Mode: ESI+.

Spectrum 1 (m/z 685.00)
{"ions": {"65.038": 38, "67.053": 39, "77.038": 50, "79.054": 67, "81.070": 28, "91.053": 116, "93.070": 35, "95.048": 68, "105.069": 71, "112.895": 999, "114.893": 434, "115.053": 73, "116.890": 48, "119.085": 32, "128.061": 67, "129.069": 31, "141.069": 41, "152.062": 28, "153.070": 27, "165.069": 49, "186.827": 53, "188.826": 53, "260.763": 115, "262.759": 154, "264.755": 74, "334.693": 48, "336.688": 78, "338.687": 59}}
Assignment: Reads as inorganic or metal-containing ion. Retention time: 5.7 min.

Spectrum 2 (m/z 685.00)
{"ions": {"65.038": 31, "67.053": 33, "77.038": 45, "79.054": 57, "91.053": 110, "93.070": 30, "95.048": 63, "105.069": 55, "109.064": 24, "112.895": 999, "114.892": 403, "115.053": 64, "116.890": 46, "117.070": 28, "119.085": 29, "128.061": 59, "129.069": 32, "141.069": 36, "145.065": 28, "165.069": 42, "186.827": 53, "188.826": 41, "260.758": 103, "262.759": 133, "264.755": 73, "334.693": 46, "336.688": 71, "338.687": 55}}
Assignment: Reads as inorganic or metal-containing ion. Retention time: 5.7 min.

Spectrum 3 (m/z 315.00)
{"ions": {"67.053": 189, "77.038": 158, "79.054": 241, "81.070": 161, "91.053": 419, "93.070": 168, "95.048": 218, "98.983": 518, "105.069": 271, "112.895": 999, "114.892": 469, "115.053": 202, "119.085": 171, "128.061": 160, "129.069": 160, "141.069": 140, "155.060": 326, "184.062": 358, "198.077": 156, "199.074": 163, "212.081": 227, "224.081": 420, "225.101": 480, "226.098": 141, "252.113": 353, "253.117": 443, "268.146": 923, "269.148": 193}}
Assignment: Reads as inorganic or metal-containing ion. This scan alone may not settle the call. Retention time: 5.7 min.

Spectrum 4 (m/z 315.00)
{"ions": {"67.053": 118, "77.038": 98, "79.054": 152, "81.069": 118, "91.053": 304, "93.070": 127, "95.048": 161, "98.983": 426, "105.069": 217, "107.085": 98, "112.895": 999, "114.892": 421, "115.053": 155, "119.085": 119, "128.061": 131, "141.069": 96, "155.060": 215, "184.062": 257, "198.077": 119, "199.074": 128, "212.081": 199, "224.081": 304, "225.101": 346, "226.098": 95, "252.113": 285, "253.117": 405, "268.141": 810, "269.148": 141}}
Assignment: Reads as inorganic or metal-containing ion. This scan alone may not settle the call. Retention time: 5.7 min.

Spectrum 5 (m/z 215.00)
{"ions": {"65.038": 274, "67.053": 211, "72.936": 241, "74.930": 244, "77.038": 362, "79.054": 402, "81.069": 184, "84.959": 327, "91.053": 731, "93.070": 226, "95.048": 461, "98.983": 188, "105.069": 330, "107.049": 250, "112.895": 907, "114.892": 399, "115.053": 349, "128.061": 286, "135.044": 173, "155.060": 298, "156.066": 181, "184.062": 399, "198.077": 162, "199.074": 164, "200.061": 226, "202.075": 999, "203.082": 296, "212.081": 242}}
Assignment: Low-mass fragments fit 107.049 C7H7O+. Retention time: 5.7 min.

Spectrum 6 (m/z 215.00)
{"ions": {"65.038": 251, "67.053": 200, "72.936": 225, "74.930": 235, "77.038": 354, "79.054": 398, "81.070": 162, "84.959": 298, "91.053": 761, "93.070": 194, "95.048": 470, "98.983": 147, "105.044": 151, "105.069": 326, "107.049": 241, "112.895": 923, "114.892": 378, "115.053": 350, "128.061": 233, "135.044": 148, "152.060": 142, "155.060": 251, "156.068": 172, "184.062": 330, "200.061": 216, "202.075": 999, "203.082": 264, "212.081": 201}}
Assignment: Low-mass fragments fit 107.049 C7H7O+, 65.038 C5H5+. Retention time: 5.7 min.

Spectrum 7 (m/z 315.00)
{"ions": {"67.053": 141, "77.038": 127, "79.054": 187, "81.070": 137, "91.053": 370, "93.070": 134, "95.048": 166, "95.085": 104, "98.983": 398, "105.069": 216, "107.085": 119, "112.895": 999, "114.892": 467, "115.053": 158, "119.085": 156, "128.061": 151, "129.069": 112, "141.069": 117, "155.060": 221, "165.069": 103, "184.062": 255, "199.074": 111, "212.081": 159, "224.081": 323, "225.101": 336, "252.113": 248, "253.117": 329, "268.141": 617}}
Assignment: Reads as inorganic or metal-containing ion. This scan alone may not settle the call. Retention time: 5.7 min.

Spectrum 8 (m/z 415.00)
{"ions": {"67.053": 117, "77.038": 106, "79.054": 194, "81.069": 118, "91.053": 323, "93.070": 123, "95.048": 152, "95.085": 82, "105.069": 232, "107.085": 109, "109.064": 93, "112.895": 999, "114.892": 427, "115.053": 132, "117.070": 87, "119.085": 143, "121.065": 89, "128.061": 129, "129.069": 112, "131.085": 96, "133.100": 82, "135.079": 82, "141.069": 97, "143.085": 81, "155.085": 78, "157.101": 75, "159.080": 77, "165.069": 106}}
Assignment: Low-mass fragments fit 157.101 C12H13+, 143.085 C11H11+, 131.085 C10H11+, 121.065 C8H9O+, 119.085 C9H11+, 117.070 C9H9+, 93.070 C7H9+. Retention time: 5.7 min.

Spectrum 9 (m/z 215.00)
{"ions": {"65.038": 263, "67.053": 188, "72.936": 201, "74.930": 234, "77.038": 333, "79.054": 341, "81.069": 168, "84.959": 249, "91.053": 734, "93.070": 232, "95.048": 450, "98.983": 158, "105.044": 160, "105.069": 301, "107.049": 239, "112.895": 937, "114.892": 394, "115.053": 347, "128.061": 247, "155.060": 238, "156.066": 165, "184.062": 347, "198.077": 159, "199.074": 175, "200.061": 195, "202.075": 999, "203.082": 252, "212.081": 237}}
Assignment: Low-mass fragments fit 107.049 C7H7O+. Retention time: 5.7 min.

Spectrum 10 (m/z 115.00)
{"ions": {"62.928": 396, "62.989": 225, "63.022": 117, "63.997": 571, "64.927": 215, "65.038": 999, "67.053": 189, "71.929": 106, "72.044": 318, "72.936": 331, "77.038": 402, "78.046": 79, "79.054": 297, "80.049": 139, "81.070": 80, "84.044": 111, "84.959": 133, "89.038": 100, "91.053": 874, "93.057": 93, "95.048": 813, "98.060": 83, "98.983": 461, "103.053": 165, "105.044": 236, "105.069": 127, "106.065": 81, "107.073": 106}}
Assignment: No annotation. Retention time: 5.7 min.

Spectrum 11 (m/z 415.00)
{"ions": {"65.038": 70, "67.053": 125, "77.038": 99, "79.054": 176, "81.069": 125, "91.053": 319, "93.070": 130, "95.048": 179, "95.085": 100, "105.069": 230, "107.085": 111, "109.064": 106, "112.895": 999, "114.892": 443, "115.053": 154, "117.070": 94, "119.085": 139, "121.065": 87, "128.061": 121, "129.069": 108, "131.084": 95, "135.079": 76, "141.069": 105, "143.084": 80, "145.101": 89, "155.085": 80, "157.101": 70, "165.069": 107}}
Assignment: Low-mass fragments fit 157.101 C12H13+, 121.065 C8H9O+, 119.085 C9H11+, 117.070 C9H9+, 93.070 C7H9+. Retention time: 5.7 min.

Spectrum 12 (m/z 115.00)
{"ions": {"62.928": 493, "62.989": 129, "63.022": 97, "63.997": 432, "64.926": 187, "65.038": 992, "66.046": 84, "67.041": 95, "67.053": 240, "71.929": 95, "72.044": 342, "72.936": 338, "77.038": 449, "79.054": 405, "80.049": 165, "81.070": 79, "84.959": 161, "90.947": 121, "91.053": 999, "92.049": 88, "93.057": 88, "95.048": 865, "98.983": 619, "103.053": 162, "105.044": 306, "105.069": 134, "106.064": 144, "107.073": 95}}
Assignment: Not annotated. Retention time: 5.7 min.

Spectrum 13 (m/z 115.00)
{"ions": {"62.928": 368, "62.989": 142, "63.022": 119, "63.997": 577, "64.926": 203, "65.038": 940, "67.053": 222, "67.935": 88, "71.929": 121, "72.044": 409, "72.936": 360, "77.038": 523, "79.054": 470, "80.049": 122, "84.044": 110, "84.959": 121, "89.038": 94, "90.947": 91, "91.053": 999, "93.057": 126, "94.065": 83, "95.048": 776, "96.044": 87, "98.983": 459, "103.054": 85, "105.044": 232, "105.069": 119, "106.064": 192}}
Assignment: Unassigned. Retention time: 5.7 min.

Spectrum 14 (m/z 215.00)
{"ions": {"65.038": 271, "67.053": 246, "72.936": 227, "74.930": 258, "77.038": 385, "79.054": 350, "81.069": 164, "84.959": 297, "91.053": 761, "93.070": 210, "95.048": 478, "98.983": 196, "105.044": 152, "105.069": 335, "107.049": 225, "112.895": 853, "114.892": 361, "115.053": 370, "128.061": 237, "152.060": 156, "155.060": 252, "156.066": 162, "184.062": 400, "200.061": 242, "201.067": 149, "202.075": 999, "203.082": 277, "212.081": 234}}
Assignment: Low-mass fragments fit 107.049 C7H7O+. Retention time: 5.7 min.

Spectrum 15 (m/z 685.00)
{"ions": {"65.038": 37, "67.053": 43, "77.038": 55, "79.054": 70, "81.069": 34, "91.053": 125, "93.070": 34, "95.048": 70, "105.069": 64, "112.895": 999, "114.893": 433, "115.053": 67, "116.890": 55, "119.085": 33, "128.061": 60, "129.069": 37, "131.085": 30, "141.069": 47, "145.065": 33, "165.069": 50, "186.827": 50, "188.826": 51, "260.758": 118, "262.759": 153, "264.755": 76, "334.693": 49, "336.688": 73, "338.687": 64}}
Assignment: Reads as inorganic or metal-containing ion. Retention time: 5.7 min.

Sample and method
Study organism: Water
Study design: Inter-laboratory trial for non-target analysis of passive sampler extracts from a drinking water treatment plant. Extracts from source river water and treated drinking water (2 or 4 day exposure), a procedural blank and internal standards were analysed by many laboratories with a pre-defined and an in-house LC-HRMS method.
Run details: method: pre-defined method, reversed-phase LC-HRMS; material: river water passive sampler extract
